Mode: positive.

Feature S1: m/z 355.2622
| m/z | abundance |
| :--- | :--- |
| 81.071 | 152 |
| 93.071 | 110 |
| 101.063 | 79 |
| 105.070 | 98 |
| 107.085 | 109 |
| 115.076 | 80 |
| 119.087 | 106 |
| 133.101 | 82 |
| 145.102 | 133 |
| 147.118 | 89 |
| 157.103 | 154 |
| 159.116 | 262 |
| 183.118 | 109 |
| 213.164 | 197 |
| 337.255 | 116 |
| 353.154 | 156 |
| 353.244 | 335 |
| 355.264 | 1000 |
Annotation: Composition C24H35O2+; not identified further. Elutes at 176 s.

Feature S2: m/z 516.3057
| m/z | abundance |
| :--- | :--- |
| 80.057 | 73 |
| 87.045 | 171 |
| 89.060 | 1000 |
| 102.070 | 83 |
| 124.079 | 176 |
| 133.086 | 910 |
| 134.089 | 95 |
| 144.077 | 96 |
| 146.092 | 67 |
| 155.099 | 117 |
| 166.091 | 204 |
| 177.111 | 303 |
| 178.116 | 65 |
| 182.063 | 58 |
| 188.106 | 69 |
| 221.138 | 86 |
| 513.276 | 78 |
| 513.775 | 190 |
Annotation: Low-mass fragments fit 146.092 C5H12N3O2+, 144.077 C5H10N3O2+, 133.086 C6H13O3+, 89.060 C4H9O2+, 87.045 C4H7O2+. Often a marker: 133.086 (polyethylene glycol unit), 89.060 (polyethylene glycol unit); isomers are possible. No confident formula. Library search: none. Elutes at 151 s.

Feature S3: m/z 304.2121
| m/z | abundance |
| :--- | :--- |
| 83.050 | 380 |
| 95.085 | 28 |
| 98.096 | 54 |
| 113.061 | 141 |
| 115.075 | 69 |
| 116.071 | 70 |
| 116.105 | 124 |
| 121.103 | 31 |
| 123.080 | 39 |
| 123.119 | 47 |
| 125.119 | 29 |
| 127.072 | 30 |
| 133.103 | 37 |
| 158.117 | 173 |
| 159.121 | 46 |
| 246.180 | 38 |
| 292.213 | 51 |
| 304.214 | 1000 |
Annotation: Low-mass fragments fit 116.071 C5H10NO2+, 115.075 C6H11O2+, 95.085 C7H11+. No confident formula. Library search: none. Elutes at 148 s.

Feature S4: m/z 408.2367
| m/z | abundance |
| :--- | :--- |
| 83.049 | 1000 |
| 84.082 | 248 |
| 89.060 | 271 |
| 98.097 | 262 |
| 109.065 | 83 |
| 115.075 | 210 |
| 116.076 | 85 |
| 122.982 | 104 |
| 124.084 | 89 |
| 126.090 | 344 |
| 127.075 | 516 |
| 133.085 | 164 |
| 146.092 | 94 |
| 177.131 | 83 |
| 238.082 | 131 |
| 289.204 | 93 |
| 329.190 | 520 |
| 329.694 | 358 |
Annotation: Low-mass fragments fit 146.092 C5H12N3O2+, 133.085 C6H13O3+, 127.075 C7H11O2+, 115.075 C6H11O2+, 109.065 C7H9O+, 98.097 C6H12N+, 89.060 C4H9O2+, 83.049 C5H7O+. Often a marker: 133.085 (polyethylene glycol unit), 89.060 (polyethylene glycol unit); isomers are possible. No confident formula. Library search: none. Elutes at 146 s.

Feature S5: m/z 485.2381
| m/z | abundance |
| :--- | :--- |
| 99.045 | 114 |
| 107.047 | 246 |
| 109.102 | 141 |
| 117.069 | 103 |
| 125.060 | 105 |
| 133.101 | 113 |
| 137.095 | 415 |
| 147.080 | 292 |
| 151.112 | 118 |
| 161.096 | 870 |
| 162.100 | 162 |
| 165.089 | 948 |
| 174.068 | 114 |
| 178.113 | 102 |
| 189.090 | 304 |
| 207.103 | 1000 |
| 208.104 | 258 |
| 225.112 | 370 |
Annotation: Low-mass fragments fit 151.112 C10H15O+, 133.101 C10H13+, 125.060 C7H9O2+. No confident formula. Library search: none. Elutes at 144 s.

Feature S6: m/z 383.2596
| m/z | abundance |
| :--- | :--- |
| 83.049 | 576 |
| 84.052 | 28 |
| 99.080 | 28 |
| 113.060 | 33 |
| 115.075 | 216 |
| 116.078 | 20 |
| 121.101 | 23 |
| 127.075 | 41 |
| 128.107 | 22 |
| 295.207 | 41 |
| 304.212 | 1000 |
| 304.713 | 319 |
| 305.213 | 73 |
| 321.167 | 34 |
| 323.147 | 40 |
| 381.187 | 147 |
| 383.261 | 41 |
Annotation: Low-mass fragments fit 115.075 C6H11O2+, 83.049 C5H7O+. No confident formula. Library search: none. Elutes at 187 s.

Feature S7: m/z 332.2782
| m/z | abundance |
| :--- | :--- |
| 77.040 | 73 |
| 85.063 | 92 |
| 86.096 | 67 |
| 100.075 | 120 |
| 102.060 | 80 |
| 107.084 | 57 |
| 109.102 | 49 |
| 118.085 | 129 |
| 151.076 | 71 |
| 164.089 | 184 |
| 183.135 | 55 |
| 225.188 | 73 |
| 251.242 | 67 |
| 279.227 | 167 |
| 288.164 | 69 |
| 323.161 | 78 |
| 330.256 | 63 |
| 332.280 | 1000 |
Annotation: No confident formula. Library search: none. Elutes at 199 s.

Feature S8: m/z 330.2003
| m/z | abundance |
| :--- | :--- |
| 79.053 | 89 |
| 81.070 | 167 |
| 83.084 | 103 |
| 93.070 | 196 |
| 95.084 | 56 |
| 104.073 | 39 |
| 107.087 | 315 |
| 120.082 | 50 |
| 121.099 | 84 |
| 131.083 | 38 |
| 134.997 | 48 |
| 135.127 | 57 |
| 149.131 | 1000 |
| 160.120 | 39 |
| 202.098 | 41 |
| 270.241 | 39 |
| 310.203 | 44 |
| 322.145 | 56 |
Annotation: Low-mass fragments fit 93.070 C7H9+, 81.070 C6H9+. No confident formula. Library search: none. Elutes at 201 s.

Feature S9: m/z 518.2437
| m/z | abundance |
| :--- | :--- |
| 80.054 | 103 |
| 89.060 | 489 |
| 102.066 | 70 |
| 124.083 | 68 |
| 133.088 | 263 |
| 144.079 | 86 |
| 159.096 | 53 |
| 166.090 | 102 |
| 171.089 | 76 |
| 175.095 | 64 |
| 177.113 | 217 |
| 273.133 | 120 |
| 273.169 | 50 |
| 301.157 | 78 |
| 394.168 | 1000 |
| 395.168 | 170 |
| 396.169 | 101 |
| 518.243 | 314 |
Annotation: Low-mass fragments fit 102.066 C3H8N3O+, 89.060 C4H9O2+. Often a marker: 89.060 (polyethylene glycol unit); isomers are possible. No confident formula. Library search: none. Elutes at 160 s.

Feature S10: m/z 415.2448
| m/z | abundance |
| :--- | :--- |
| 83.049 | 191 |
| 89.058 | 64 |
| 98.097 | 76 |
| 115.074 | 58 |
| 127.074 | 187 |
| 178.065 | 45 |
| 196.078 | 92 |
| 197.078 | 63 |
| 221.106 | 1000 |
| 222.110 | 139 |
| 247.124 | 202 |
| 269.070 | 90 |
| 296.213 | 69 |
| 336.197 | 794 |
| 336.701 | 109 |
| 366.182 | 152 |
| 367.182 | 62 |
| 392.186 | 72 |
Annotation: Low-mass fragments fit 98.097 C6H12N+, 83.049 C5H7O+. No confident formula. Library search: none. Elutes at 138 s.

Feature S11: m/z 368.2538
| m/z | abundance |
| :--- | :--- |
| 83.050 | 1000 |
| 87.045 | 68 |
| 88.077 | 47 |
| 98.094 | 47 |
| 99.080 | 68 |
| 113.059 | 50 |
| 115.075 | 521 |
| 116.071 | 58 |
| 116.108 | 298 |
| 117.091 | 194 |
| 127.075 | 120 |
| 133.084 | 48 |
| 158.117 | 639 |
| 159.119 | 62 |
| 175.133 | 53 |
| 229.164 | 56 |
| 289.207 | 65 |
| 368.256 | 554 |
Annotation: Ranked ion formulas (unconfirmed): C19H34N3O4+ 0.57. The first would be C19H33N3O4 as [M+H]+. Under C19H34N3O4+: peaks explained: 175.133 C9H19O3+, 158.117 C8H16NO2+, 127.075 C7H11O2+, 117.091 C6H13O2+, 116.108 C6H14NO+, 116.071 C5H10NO2+, 115.075 C6H11O2+, 113.059 C6H9O2+, 99.080 C6H11O+, 87.045 C4H7O2+, 83.050 C5H7O+. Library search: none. Elutes at 151 s.

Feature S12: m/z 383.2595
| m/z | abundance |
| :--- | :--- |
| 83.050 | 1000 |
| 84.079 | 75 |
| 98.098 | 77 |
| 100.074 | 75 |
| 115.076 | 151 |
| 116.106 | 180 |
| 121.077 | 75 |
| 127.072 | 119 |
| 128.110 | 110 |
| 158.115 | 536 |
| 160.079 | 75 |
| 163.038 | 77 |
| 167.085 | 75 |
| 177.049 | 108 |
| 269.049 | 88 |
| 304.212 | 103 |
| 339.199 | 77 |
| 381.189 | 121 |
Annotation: Low-mass fragments fit 115.076 C6H11O2+. No confident formula. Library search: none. Elutes at 165 s.

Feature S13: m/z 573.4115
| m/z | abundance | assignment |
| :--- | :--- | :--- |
| 83.049 | 1000 | C5H7O+ |
| 84.052 | 75 |  |
| 87.044 | 76 | C4H7O2+ |
| 102.091 | 51 | C5H12NO+ |
| 115.075 | 545 | C6H11O2+ |
| 116.107 | 89 | C6H14NO+ |
| 127.076 | 121 | C7H11O2+ |
| 144.102 | 219 | C7H14NO2+ |
| 158.118 | 471 | C8H16NO2+ |
| 177.111 | 52 |  |
| 289.208 | 72 |  |
| 368.252 | 478 |  |
| 368.756 | 405 |  |
| 369.248 | 72 | C17H37O8+ |
| 375.261 | 600 |  |
| 375.762 | 216 |  |
| 434.306 | 137 |  |
| 435.314 | 109 |  |
Annotation: Tentative composition C30H57N2O8+. Likely class: Organooxygen compounds. Elutes at 178 s.

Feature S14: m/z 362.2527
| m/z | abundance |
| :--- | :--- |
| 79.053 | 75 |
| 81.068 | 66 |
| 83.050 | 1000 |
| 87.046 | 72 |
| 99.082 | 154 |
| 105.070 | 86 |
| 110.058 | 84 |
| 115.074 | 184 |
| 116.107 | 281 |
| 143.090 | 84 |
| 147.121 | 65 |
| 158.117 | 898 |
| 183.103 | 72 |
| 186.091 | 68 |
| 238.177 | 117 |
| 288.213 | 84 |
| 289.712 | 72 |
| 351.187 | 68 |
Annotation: Low-mass fragments fit 116.107 C6H14NO+, 105.070 C8H9+, 83.050 C5H7O+. No confident formula. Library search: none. Elutes at 167 s.

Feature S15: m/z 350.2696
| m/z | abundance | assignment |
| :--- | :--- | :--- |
| 86.099 | 27 |  |
| 107.051 | 25 |  |
| 118.087 | 97 |  |
| 133.099 | 31 |  |
| 134.112 | 27 |  |
| 134.996 | 29 |  |
| 135.115 | 28 |  |
| 146.074 | 25 |  |
| 149.099 | 40 |  |
| 161.093 | 51 |  |
| 169.122 | 27 |  |
| 210.035 | 30 |  |
| 217.158 | 129 | C15H21O+ |
| 233.070 | 28 |  |
| 233.191 | 1000 | C16H25O+ |
| 234.193 | 219 |  |
| 236.009 | 28 |  |
| 284.169 | 27 |  |
Annotation: Tentative composition C21H36NO3+. Elutes at 192 s.

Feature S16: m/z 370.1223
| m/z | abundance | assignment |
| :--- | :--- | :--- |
| 84.083 | 44 |  |
| 131.096 | 50 |  |
| 175.025 | 38 |  |
| 178.063 | 106 | C10H10O3+• |
| 194.093 | 68 | C9H12N3O2+ |
| 195.087 | 62 |  |
| 196.078 | 137 | C10H14NOS+ |
| 197.076 | 43 |  |
| 198.035 | 105 | C9H10O3S+• |
| 203.056 | 40 |  |
| 219.093 | 115 |  |
| 221.107 | 1000 | C15H13N2+ |
| 222.111 | 175 |  |
| 247.123 | 106 | C17H15N2+ |
| 257.064 | 72 |  |
| 269.072 | 94 |  |
| 322.154 | 203 |  |
| 370.123 | 908 | precursor |
Annotation: Tentative composition C19H20N3O3S+. Elutes at 143 s.

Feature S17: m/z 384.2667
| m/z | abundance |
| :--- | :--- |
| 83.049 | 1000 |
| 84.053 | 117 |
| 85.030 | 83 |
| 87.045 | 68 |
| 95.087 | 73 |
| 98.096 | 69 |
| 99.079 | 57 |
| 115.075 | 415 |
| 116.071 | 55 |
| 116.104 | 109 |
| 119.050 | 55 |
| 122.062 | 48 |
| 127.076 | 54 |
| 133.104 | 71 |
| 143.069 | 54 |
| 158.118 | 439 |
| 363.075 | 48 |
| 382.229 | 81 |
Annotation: Low-mass fragments fit 158.118 C8H16NO2+, 116.071 C5H10NO2+, 98.096 C6H12N+, 87.045 C4H7O2+, 83.049 C5H7O+. No confident formula. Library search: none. Elutes at 164 s.

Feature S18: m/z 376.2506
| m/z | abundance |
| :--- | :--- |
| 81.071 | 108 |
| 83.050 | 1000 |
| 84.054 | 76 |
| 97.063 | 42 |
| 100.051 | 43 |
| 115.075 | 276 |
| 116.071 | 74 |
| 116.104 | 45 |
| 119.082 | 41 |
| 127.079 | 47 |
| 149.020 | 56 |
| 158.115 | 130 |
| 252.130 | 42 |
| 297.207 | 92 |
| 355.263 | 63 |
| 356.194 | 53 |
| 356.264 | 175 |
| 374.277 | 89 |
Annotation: Low-mass fragments fit 116.071 C5H10NO2+, 115.075 C6H11O2+. No confident formula. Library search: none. Elutes at 161 s.

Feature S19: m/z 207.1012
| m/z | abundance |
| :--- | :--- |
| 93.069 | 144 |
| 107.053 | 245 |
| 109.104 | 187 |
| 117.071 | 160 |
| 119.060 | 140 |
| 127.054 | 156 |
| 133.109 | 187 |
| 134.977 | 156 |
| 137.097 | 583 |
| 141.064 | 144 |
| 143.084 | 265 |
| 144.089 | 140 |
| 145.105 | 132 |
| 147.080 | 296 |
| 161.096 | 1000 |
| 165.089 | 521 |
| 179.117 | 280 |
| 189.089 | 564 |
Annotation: Composition C12H15O3+; not identified further. Elutes at 141 s.

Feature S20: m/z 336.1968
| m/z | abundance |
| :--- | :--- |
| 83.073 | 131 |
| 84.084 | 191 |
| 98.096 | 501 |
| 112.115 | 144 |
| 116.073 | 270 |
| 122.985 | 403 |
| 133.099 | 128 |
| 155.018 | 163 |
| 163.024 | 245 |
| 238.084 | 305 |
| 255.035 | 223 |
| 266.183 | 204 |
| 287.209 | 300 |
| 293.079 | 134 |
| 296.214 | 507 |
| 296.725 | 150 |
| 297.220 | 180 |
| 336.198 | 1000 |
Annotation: Low-mass fragments fit 98.096 C6H12N+. No confident formula. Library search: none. Elutes at 146 s.

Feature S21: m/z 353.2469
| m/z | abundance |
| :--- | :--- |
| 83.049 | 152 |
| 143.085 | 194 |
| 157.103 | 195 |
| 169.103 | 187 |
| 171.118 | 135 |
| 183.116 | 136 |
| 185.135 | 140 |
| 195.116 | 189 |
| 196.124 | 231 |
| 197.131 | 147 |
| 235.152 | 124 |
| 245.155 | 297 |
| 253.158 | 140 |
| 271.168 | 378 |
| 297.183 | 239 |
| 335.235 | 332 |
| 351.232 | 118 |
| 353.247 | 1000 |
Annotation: Tentative composition C24H33O2+. Elutes at 180 s.

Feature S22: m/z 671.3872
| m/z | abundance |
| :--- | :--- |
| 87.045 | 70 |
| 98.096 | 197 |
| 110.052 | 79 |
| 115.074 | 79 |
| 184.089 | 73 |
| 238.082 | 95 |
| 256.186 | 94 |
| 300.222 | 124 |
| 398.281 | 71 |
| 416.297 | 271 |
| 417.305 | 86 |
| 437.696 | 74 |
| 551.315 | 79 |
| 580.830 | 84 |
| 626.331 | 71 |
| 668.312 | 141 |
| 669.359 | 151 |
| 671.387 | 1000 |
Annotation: Precursor loses C2H7N to 626.331. No confident formula. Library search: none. Elutes at 147 s.

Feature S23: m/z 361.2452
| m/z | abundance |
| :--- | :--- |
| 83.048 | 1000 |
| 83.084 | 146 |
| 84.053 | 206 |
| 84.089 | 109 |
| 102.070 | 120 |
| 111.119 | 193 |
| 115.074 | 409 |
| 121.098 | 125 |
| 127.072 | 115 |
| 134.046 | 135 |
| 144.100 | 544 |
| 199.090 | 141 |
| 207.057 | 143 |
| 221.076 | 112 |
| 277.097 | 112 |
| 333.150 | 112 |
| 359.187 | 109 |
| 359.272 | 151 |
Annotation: Low-mass fragments fit 134.046 C5H4N5+. No confident formula. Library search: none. Elutes at 152 s.

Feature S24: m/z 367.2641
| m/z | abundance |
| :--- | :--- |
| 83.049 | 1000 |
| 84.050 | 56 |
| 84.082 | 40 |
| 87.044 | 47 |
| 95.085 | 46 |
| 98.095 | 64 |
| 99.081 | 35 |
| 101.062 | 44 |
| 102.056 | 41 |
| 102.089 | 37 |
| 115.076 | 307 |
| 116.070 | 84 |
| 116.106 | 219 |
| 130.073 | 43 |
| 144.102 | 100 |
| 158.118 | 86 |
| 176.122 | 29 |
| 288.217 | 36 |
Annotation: Low-mass fragments fit 116.070 C5H10NO2+, 115.076 C6H11O2+, 83.049 C5H7O+. No confident formula. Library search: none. Elutes at 197 s.

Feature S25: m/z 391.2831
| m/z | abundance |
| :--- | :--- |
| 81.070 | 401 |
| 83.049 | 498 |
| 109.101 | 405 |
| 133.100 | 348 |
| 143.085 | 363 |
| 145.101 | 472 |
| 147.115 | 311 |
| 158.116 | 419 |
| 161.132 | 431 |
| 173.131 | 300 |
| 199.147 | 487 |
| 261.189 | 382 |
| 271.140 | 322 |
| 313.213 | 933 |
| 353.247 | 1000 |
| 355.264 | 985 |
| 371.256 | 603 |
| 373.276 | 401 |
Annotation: Tentative composition C24H39O4+. Elutes at 166 s.

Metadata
Species: Homo sapiens
Acquired on: maXis
Study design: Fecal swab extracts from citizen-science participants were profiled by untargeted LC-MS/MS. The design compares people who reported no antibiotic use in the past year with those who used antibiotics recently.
Run details: material: feces (swab extract); method: RP C18 LC-MS/MS positive, maXis qTOF; extract: 90% ethanol
Title: AMG 500 antibiotics 09222016
Repository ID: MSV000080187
